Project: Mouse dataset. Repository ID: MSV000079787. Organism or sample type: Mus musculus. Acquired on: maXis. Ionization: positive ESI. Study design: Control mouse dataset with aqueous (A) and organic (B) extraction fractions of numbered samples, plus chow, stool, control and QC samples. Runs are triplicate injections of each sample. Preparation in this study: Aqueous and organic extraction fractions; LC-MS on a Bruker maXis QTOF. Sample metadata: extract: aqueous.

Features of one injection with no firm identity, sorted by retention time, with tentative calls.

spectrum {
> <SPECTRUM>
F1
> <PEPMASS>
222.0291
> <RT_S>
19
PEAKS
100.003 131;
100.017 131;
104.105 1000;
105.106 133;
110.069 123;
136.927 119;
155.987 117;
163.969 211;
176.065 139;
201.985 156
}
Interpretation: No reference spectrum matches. No confident formula. By mass alone: 100.003 C3H2NO3+.

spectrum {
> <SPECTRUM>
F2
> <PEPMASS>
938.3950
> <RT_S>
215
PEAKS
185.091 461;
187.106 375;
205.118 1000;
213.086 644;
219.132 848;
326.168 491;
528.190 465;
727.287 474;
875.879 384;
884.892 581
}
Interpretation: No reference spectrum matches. No confident formula.

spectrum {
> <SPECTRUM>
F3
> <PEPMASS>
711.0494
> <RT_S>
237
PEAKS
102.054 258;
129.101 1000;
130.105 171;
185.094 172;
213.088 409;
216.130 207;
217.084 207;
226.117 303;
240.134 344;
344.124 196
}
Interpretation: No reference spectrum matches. No confident formula. By mass alone: 102.054 C4H8NO2+.

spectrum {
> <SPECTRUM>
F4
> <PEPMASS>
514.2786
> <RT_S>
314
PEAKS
126.021 602 C2H8NO3S+;
227.138 301;
253.157 264 C18H21O+;
317.229 238;
319.243 236;
335.235 1000 C24H31O+;
336.245 245;
353.249 485;
460.259 524;
462.271 253
}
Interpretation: Likely formula C26H43NO7S ([M+H]+, ion C26H44NO7S+). This scan alone may not settle the call.

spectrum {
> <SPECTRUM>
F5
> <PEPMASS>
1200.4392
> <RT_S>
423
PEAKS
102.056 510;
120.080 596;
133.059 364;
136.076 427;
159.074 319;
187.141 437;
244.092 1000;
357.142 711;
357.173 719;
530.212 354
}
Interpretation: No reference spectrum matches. No confident formula. By mass alone: 120.080 C8H10N+, 102.056 C4H8NO2+. Possible markers: 120.080 (phenylalanine immonium).

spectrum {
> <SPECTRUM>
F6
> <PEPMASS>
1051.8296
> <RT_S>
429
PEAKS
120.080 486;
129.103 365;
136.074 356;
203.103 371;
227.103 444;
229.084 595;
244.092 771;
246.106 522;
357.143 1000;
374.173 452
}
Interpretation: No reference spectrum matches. No confident formula. By mass alone: 129.103 C6H13N2O+, 120.080 C8H10N+. Possible markers: 120.080 (phenylalanine immonium).

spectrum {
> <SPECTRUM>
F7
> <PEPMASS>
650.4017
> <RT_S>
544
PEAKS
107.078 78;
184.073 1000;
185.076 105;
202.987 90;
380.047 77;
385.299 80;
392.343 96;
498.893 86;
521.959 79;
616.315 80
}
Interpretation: Ion formula probably C32H61NO10P+. Likely class: Glycerophospholipids.

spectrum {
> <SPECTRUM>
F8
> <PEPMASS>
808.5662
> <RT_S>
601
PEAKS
125.007 97 C2H5O6+;
184.073 1000;
294.013 88;
330.847 86;
486.677 86;
496.342 92 C24H51NO7P+;
622.019 114;
645.547 97 C41H73O5+;
790.567 111;
808.575 198 C42H83NO11P+ precursor
}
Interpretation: Likely formula C42H82NO11P ([M+H]+, ion C42H83NO11P+).
Structure candidates, most likely first: CCCCCCCCCCCCCCCC(=O)OCC(COP(=O)([O-])OCC[N+](C)(C)C)OC(=O)CCCCCCCC1OOC(CCCCCCCC)O1 as [M+H]+ (0.41) | CCCCCCCCCCCCCCCC(=O)OCC(COP(=O)(O)OCC[N+](C)(C)C)OC(=O)CCCCCCCC1OOOC1CCCCCCCC as [M]+ (0.06) | none of these (0.53)

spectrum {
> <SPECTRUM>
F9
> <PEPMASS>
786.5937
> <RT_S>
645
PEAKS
124.997 87;
184.073 1000;
185.077 129;
236.165 47 C14H22NO2+;
247.079 52;
415.402 49;
501.537 57 C36H69+;
614.542 49;
776.444 48;
786.598 100 C44H85NO8P+ precursor
}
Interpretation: Ion formula probably C44H85NO8P+.

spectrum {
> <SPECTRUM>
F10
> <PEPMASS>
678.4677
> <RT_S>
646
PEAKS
124.999 119 C2H6O4P+;
184.072 1000;
185.077 122;
348.964 60;
399.439 56;
444.131 69;
493.290 59 C24H46O8P+;
506.376 63;
545.080 64;
678.469 138 C35H69NO9P+ precursor
}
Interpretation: Likely the lipid PC 27:1;O (C35H68NO9P, [M+H]+).

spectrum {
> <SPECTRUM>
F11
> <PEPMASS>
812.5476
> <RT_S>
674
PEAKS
146.983 150 C4H4O4P+;
184.072 1000;
204.083 159;
429.168 104;
476.840 106;
629.472 291;
630.491 113;
753.459 220;
809.629 113;
812.544 248 C44H79NO10P+ precursor
}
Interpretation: Ion formula probably C44H79NO10P+. This scan alone may not settle the call.

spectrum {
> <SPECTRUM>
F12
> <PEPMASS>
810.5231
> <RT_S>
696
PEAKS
146.982 558 C2H5NaO4P+;
184.074 1000;
625.511 321;
627.459 906;
628.461 347;
749.504 356 C41H75NaO8P+ loss of CH3NO2;
751.452 898 C39H69NaO10P+ loss of C3H9N;
752.451 335 C39H70NaO10P+•;
808.583 419;
810.518 636 C42H78NNaO10P+ precursor
}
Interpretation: Ion formula probably C42H78NNaO10P+.

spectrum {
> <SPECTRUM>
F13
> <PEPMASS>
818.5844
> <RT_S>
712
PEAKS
124.999 84 C2H6O4P+;
184.073 1000;
185.082 218;
383.808 70;
648.245 67;
800.583 107 C44H83NO9P+ loss of H2O;
814.573 79;
815.566 74;
816.560 70;
818.590 135 C44H85NO10P+ precursor
}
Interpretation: Ion formula probably C44H85NO10P+.

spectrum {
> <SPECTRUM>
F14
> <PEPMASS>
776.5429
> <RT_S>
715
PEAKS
123.117 175 C9H15+;
184.072 1000;
277.217 128 C18H29O2+;
400.458 105;
470.218 97;
475.441 98;
495.418 117;
513.161 104;
617.505 323 C39H70O3P+;
618.518 100 C35H73NO5P+
}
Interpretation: Likely formula C41H78NO10P ([M+H]+, ion C41H79NO10P+).

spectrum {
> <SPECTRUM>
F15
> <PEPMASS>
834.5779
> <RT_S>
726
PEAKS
125.000 82 C2H6O4P+;
184.073 1000;
185.076 144;
186.080 78;
264.258 47;
265.277 54;
277.231 47;
294.949 47;
480.288 59;
578.392 58
}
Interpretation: Tentatively the lipid PC 36:2;O3 (C44H84NO11P, [M+H]+). This scan alone may not settle the call.
